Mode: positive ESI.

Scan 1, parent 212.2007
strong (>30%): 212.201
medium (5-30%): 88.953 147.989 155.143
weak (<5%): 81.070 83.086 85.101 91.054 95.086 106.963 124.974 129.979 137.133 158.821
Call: The ion is C13H26NO+. This scan alone may not settle the call. tR 7.2 min.

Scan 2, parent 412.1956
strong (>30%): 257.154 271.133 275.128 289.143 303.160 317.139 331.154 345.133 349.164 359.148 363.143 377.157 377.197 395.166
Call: The ion is C20H30NO8+. tR 6.9 min.
Annotated peaks: 257.154 C17H21O2+ (loss of C3H9NO6) | 271.133 C17H19O3+ (loss of C3H11NO5) | 275.128 C16H19O4+ (loss of C4H11NO4) | 289.143 C17H21O4+ (loss of C3H9NO4) | 303.160 C18H23O4+ (loss of C2H7NO4) | 317.139 C18H21O5+ (loss of C2H9NO3) | 331.154 C19H23O5+ (loss of CH7NO3) | 345.133 C19H21O6+ (loss of CH9NO2) | 349.164 C19H25O6+ (loss of CH5NO2) | 363.143 C19H23O7+ (loss of CH7NO)

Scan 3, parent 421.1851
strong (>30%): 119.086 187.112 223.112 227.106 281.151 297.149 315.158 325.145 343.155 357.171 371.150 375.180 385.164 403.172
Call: C22H29O8+; most likely C22H28O8 as [M+H]+. No structure assigned. tR 6.6 min.
Annotated peaks: 119.086 C9H11+ | 187.112 C13H15O+ | 223.112 C16H15O+ (loss of C6H14O7) | 227.106 C15H15O2+ (loss of C7H14O6) | 297.149 C19H21O3+ (loss of C3H8O5) | 343.155 C20H23O5+ (loss of C2H6O3) | 357.171 C21H25O5+ (loss of CH2O2 + H2O) | 371.150 C21H23O6+ (loss of CH6O2) | 375.180 C21H27O6+ (loss of CH2O2) | 385.164 C22H25O6+ (loss of 2 H2O)

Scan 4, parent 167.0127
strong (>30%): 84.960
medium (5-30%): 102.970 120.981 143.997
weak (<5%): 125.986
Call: Likely inorganic or metal-containing ion. tR 6.9 min.

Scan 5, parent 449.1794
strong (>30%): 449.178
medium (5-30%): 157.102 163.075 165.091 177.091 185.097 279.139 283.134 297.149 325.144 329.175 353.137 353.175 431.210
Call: Best ion formula, uncertain: C23H29O9+. This scan alone may not settle the call. tR 7.0 min.
Annotated peaks: 157.102 C12H13+ | 163.075 C10H11O2+ | 165.091 C10H13O2+ | 177.091 C11H13O2+ | 185.097 C13H13O+ | 279.139 C19H19O2+ (loss of C4H10O7) | 297.149 C19H21O3+ (loss of C4H8O6) | 325.144 C20H21O4+ (loss of C3H8O5) | 329.175 C20H25O4+ (loss of C3H4O5) | 353.175 C22H25O4+ (loss of CH4O5) | 449.178 precursor

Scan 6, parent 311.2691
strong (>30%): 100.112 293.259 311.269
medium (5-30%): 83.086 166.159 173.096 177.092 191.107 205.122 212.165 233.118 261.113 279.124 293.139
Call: Best ion formula, uncertain: C18H35N2O2+. tR 7.2 min.
Annotated peaks: 83.086 C6H11+ | 100.112 C6H14N+ | 166.159 C11H20N+ (loss of C7H15NO2) | 212.165 C12H22NO2+ (loss of C6H13N) | 293.259 C18H33N2O+ (loss of H2O) | 311.269 precursor

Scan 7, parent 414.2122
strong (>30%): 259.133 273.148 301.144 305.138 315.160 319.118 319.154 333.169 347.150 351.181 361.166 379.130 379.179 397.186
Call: C20H32NO8+; most likely C20H28O8 as [M+NH4]+. No structure assigned. tR 6.5 min.
Annotated peaks: 273.148 C17H21O3+ (loss of C3H11NO5) | 301.144 C18H21O4+ (loss of C2H11NO4) | 305.138 C17H21O5+ (loss of C3H11NO3) | 315.160 C19H23O4+ (loss of CH9NO4) | 319.118 C17H19O6+ (loss of C3H13NO2) | 319.154 C18H23O5+ (loss of C2H9NO3) | 333.169 C19H25O5+ (loss of CH7NO3) | 347.150 C19H23O6+ (loss of CH9NO2) | 351.181 C19H27O6+ (loss of CH5NO2) | 361.166 C20H25O6+ (loss of 2 H2O + NH3) | 397.186 C20H29O8+ (loss of NH3)

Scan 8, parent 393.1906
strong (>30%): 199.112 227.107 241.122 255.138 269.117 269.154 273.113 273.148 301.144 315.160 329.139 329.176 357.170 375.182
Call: C21H29O7+; most likely C21H28O7 as [M+H]+. No structure assigned. tR 6.5 min.
Chance of each structure for C21H28O7 [M+H]+: COC1=C(C)C2CC(=O)OC3C(O)C4C(C)CC(O)C(=O)C4(C)C(C1=O)C23C (0.07) | Nothospondin, COC1=C(C)C2CC(=O)OC3CC4C(C)C(O)C(O)C(=O)C4(C)C(C1=O)C32C (0.03) | none of these (0.90)
Annotated peaks: 199.112 C14H15O+ (loss of C7H14O6) | 227.107 C15H15O2+ (loss of C6H14O5) | 241.122 C16H17O2+ (loss of C5H12O5) | 255.138 C17H19O2+ (loss of C4H10O5) | 269.154 C18H21O2+ (loss of C3H8O5) | 273.113 C16H17O4+ (loss of C5H12O3) | 273.148 C17H21O3+ (loss of C4H8O4) | 301.144 C18H21O4+ (loss of C3H8O3) | 315.160 C19H23O4+ (loss of C2H6O3) | 329.139 C19H21O5+ (loss of C2H8O2) | 329.176 C20H25O4+ (loss of CH2O2 + H2O) | 357.170 C21H25O5+ (loss of 2 H2O)

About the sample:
Source given for the study: environmental samples
Instrument: Q Exactive
Preparation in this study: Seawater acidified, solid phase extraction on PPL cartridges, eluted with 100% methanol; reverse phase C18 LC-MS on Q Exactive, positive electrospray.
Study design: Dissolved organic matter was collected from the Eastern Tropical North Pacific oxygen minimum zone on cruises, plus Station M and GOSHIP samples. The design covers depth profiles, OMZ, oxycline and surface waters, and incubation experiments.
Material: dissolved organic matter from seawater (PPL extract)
Extract: solid phase extraction (PPL), methanol
Method: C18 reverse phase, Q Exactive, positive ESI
Project: Lab ETNP 2017 and 2018
